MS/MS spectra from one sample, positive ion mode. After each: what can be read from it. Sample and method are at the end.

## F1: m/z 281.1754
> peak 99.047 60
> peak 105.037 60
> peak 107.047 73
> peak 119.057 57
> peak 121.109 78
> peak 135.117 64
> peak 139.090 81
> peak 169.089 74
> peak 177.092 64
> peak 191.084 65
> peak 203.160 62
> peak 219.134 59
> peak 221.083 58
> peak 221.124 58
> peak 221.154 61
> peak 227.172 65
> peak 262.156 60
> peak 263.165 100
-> Ion formula probably C16H25O4+. Much of the strong signal is not assigned to this ion. RT = 3.8 min

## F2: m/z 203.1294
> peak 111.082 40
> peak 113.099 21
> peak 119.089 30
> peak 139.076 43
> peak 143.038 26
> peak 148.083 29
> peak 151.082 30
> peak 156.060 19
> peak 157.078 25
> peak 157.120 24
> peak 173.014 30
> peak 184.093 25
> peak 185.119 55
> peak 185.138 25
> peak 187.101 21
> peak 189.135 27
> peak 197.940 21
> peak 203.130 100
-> Ion formula probably C10H19O4+. Much of the strong signal is not assigned to this ion. RT = 3.8 min

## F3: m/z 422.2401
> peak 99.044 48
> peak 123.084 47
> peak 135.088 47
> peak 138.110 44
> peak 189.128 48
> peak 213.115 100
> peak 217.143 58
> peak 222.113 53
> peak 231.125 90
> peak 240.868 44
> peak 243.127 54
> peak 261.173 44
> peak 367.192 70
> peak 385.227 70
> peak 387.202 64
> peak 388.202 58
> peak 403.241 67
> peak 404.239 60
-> Ion formula probably C19H36NO9+. Another ion of the same compound would help confirm this. (p = 0.58). RT = 3.9 min.
Assigned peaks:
- m/z 99.044 C5H7O2+
- m/z 189.128 C13H17O+
- m/z 213.115 C11H17O4+
- m/z 217.143 C11H21O4+
- m/z 222.113 C12H16NO3+
- m/z 231.125 C11H19O5+
- m/z 243.127 C12H19O5+
- m/z 261.173 C13H25O5+
- m/z 387.202 C19H31O8+
- m/z 388.202 C18H30NO8+

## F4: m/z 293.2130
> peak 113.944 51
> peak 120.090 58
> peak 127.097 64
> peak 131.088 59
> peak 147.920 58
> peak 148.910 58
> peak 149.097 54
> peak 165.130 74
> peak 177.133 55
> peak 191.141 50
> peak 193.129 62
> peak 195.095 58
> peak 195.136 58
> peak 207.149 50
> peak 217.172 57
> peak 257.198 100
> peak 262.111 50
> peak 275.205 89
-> Ion formula probably C18H29O3+. Much of the strong signal is not assigned to this ion. RT = 3.9 min

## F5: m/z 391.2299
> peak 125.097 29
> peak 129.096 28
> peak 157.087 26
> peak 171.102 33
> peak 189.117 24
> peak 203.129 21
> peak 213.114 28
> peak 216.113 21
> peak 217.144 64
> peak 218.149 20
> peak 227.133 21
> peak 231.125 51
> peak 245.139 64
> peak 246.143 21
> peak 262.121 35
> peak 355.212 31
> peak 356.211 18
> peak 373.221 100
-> Mass differences fit H2O to 373.221. RT = 3.9 min

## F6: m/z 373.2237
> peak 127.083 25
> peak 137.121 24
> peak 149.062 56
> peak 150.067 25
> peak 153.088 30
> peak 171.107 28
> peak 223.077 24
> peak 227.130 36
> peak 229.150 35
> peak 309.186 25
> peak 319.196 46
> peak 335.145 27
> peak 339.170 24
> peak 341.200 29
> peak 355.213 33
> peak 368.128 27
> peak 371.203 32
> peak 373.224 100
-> Ion formula C19H33O7+; adduct and structure open. Another ion of the same compound would help confirm this. Much of the strong signal is not assigned to this ion. RT = 3.9 min

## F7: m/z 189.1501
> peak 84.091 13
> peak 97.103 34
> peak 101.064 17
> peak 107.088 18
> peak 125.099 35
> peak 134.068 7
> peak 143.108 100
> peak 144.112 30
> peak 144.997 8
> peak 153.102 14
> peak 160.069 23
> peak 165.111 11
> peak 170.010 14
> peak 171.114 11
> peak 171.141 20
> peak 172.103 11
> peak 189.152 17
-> Likely formula C10H20O3 ([M+H]+, ion C10H21O3+). A better scan would help confirm this. (p = 0.74). RT = 4.0 min.
Possible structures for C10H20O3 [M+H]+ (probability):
- 0.15 r-ethyl-3-hydroxyoctanoate, CCCCCC(O)CC(=O)OCC
- 0.03 ethyl 5-hydroxyoctanoate, CCCC(O)CCCC(=O)OCC
- 0.82 not listed
Assigned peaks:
- m/z 97.103 C7H13+
- m/z 125.099 C8H13O+
- m/z 143.108 C8H15O2+
- m/z 171.141 C10H19O2+
- m/z 189.152 C10H21O3+ precursor

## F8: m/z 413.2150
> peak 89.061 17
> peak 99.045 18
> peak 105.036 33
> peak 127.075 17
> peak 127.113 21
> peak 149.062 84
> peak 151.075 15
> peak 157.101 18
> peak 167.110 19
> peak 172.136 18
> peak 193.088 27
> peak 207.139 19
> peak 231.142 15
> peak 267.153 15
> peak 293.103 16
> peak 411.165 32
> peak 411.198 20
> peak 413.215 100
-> Ion formula C19H34NaO8+; adduct and structure open. Another ion of the same compound would help confirm this. RT = 4.0 min

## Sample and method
Species: Homo sapiens
Instrument: maXis
Preparation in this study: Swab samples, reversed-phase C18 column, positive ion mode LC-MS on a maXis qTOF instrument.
Run details: material: skin swab, head; method: C18 column, positive mode, maXis
Data set: Surferbiome Morocco
Tags: surferbiome, americangut
MassIVE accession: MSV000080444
